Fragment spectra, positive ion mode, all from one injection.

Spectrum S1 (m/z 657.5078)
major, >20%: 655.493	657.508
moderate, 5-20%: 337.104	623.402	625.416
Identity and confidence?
Tentative composition C39H70NaO6+. It comes off at 8.7 min.

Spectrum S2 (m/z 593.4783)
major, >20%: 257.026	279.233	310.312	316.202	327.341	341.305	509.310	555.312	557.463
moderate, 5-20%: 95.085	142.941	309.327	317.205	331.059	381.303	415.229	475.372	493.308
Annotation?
Tentative composition C36H65O6+. Some main peaks are unassigned, so the spectrum may be mixed. It comes off at 7.5 min.

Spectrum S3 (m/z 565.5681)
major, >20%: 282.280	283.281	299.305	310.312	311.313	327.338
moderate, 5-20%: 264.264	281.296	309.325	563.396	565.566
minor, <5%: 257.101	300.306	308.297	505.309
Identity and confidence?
Tentative composition C36H73N2O2+. This scan alone may not settle the call. It comes off at 9.0 min.

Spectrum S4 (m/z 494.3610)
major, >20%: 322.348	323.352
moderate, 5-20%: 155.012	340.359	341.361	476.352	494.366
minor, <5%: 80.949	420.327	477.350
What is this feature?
The ion is C25H53NO6P+. It comes off at 6.5 min.

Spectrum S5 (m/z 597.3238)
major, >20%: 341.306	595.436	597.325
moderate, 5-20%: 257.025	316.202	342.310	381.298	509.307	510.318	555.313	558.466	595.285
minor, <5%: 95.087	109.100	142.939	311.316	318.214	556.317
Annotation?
Tentative composition C29H50NaO11+. This scan alone may not settle the call. It comes off at 7.5 min.
